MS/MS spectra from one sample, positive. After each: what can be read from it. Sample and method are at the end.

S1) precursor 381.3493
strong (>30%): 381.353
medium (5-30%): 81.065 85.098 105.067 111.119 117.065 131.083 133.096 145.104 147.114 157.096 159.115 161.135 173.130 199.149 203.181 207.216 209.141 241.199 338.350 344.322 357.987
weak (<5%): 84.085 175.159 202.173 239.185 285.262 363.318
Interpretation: Best ion formula, uncertain: C28H45+. A better scan would help confirm this. RT = 5.8 min

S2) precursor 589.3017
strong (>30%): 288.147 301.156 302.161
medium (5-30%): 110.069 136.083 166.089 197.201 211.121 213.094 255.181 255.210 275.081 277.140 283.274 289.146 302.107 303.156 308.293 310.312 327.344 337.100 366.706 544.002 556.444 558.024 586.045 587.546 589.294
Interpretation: C33H41N4O6+; most likely C33H40N4O6 as [M+H]+. No structure assigned. A better scan would help confirm this. Estimated probability 0.72. RT = 5.9 min.
Structure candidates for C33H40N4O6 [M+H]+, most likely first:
  0.18 CCC1=C(C)C(=Cc2[nH]c(Cc3[nH]c(C=C4NC(=O)C(CC)=C4C)c(C)c3CCC(=O)O)c(CCC(=O)O)c2C)NC1=O
  0.14 CCC1=C(C)C(=Cc2[nH]c(Cc3[nH]c(C=C4NC(=O)C(C)=C4CC)c(C)c3CCC(=O)O)c(CCC(=O)O)c2C)NC1=O
  0.05 CCC1=C(C)C(=O)N=C1Cc1[nH]c(Cc2[nH]c(CC3=NC(=O)C(C)=C3CC)c(C)c2CCC(=O)O)c(CCC(=O)O)c1C
  0.03 CCC1=C(C)C(=O)NC1=Cc1[nH]c(Cc2[nH]c(CC3=NC(=O)C(C)=C3CC)c(CCC(=O)O)c2C)c(C)c1CCC(=O)O
  0.60 other
Assigned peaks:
  589.294: C33H41N4O6+ precursor
  288.147: C19H18N3+
  255.210: C19H27+
  255.181: C12H23N4O2+
  211.121: C14H15N2+
  197.201: C12H25N2+
  110.069: C5H8N3+

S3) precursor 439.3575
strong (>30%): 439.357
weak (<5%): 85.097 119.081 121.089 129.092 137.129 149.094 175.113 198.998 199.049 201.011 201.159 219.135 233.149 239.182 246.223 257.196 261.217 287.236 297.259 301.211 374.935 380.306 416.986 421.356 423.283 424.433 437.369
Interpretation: Best ion formula, uncertain: C30H47O2+. RT = 5.9 min

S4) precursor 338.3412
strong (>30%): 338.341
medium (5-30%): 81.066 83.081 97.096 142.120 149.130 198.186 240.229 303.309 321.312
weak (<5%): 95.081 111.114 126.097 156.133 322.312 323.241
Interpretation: A weak lead: FA 22:1 amide, C22H43NO, [M+H]+. RT = 6.0 min

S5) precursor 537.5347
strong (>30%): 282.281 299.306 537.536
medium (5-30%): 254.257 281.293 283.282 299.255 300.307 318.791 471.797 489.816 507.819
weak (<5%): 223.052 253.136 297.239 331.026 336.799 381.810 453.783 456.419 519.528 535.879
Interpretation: Tentatively N-[2-(hexadecanoylamino)ethyl]hexadecanamide, CCCCCCCCCCCCCCCC(=O)NCCNC(=O)CCCCCCCCCCCCCCC or a related isomer (C34H68N2O2, [M+H]+). Class: Fatty Acyls. A better scan would help confirm this. Estimated probability 0.63. RT = 6.0 min.
Structure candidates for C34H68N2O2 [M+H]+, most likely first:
  0.63 N-[2-(hexadecanoylamino)ethyl]hexadecanamide, CCCCCCCCCCCCCCCC(=O)NCCNC(=O)CCCCCCCCCCCCCCC
  0.37 other
Assigned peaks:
  537.536: C34H69N2O2+ precursor
  519.528: C34H67N2O+ (H2O lost)
  299.306: C18H39N2O+
  282.281: C18H36NO+
  281.293: C18H37N2+

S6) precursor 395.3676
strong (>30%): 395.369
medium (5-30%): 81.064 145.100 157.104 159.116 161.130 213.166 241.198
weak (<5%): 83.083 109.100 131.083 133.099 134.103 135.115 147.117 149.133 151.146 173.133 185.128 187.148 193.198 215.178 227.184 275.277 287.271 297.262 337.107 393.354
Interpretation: Best ion formula, uncertain: C29H47+. Estimated probability 0.80. RT = 6.0 min.
Structure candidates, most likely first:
  0.30 Ikshusterol, CCC(CCC(C)C1CCC2C3C(O)C=C4CC(O)CCC4(C)C3CCC12C)C(C)C as [M+H-2H2O]+
  0.03 CCC(CCC(C)C1CCC2C3C=CC4=CC=CCC4(C)C3CCC12C)C(C)C as [M+H]+
  0.03 CCC(CCC(C)C1CCC2C3CC=C4C=CC=CC4(C)C3CCC12C)C(C)C as [M+H]+
  0.64 other
Assigned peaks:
  395.369: C29H47+ precursor
  287.271: C21H35+
  215.178: C16H23+
  187.148: C14H19+
  173.133: C13H17+
  159.116: C12H15+
  151.146: C11H19+
  149.133: C11H17+
  147.117: C11H15+
  145.100: C11H13+
  135.115: C10H15+
  109.100: C8H13+

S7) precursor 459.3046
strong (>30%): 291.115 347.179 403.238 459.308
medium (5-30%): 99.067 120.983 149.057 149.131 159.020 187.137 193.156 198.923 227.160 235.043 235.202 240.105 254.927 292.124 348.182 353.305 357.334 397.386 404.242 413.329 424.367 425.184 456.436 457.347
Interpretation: Best ion formula, uncertain: C30H39N2O2+. A better scan would help confirm this. RT = 6.0 min

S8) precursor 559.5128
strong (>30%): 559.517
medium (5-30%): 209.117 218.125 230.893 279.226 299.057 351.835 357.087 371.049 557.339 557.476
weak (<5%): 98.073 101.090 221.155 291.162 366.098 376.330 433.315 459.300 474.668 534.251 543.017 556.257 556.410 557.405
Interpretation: Composition C34H68N2NaO2+; not identified further. This ion alone may not settle the call. RT = 6.0 min

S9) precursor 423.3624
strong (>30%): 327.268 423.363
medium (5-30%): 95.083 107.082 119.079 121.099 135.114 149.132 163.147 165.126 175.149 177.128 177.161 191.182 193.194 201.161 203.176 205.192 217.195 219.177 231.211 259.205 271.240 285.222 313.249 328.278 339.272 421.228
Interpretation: C30H47O+; most likely C30H46O as [M+H]+. No structure assigned. Estimated probability 0.81. RT = 6.0 min.
Assigned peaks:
  423.363: C30H47O+ precursor
  327.268: C23H35O+ (C7H12 lost)
  313.249: C22H33O+
  285.222: C20H29O+
  271.240: C20H31+
  259.205: C18H27O+
  231.211: C17H27+
  217.195: C16H25+
  205.192: C15H25+
  193.194: C14H25+
  177.128: C12H17O+
  165.126: C11H17O+
  163.147: C12H19+
  149.132: C11H17+
  121.099: C9H13+

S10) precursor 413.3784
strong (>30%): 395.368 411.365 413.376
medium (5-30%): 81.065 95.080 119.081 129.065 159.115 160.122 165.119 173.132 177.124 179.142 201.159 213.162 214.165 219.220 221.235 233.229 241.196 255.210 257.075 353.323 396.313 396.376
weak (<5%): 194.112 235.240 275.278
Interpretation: Best ion formula, uncertain: C29H49O+. Estimated probability 0.80. RT = 6.0 min.
Structure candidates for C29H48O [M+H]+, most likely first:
  0.10 Vitamin D5, C=C1CCC(O)CC1=CC=C1CCCC2(C)C1CCC2C(C)CCC(CC)C(C)C
  0.08 C=CC1(O)CC2CCC3(C)C4CCC5(C)C(C(C)CCCC(C)C)CCC5C4CC213
  0.06 4,4-dimethyl-8,14-cholestadien-3beta-ol, CC(C)CCCC(C)C1CC=C2C3=C(CCC21C)C1(C)CCC(O)C(C)(C)C1CC3
  0.76 other
Assigned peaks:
  413.376: C29H49O+ precursor
  395.368: C29H47+ (H2O lost)
  255.210: C19H27+
  241.196: C18H25+
  235.240: C17H31+
  213.162: C16H21+
  179.142: C12H19O+
  173.132: C13H17+
  159.115: C12H15+

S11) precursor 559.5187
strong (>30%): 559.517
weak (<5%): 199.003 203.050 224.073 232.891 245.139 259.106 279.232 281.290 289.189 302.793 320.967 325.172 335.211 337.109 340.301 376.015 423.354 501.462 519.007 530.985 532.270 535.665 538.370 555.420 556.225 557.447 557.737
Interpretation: Composition C34H68N2NaO2+; not identified further. This ion alone may not settle the call. RT = 6.0 min

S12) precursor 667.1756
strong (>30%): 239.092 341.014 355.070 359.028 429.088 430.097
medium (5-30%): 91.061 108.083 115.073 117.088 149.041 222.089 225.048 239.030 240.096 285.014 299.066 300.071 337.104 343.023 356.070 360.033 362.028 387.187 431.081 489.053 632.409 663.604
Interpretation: Likely siloxane background ion. A better scan would help confirm this. Estimated probability 0.92. RT = 6.1 min

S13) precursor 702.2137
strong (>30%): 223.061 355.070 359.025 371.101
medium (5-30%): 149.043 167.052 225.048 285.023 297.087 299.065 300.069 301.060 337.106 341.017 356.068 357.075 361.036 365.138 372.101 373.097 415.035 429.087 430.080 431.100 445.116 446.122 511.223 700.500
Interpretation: Likely siloxane background ion. Estimated probability 0.95. RT = 6.1 min

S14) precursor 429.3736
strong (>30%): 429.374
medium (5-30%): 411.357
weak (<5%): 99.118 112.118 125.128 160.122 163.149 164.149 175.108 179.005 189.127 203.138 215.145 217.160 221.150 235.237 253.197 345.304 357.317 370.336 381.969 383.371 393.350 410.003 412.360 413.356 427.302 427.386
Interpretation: Best ion formula, uncertain: C29H49O2+. RT = 6.1 min

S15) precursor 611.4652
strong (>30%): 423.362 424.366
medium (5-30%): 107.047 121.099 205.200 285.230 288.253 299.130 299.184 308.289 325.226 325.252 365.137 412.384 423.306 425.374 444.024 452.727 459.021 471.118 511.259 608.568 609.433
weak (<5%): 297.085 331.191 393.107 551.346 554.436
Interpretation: C39H63O5+; most likely C39H62O5 as [M+H]+. No structure assigned. Class: Prenol lipids. A better scan would help confirm this. Estimated probability 0.81. RT = 6.2 min.
Assigned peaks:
  425.374: C30H49O+
  423.362: C30H47O+
  423.306: C25H43O5+
  331.191: C20H27O4+
  325.252: C23H33O+
  299.184: C16H27O5+
  107.047: C7H7O+

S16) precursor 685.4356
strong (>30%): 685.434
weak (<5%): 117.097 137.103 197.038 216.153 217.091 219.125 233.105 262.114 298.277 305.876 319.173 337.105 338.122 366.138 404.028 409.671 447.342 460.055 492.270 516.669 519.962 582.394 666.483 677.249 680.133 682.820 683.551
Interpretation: Composition C42H63NaO4P+; not identified further. This ion alone may not settle the call. RT = 6.3 min

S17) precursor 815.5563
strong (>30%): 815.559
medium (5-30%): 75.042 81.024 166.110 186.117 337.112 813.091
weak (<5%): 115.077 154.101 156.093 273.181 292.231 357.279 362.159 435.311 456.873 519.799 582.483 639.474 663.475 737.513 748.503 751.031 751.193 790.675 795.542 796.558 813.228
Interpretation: Best ion formula, uncertain: C46H81NaO8P+. This ion alone may not settle the call. RT = 6.4 min

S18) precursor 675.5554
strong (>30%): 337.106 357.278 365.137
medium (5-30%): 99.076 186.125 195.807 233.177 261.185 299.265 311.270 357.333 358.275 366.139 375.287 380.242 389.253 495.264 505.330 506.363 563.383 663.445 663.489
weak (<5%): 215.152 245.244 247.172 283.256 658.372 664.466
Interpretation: Best ion formula, uncertain: C42H75O6+. A better scan would help confirm this. RT = 6.4 min

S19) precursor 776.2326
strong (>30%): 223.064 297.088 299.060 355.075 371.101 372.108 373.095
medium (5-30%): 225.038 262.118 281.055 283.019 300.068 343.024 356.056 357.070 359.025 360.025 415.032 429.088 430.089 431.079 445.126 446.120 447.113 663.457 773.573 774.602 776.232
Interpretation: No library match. Formula: undetermined. RT = 6.4 min

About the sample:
Organism or sample type: Homo sapiens
Instrument: maXis
Study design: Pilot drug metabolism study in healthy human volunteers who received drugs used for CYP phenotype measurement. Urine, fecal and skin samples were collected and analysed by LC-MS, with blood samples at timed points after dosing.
This injection: material: feces; clinical group: healthy
Title: DrugMetabolism
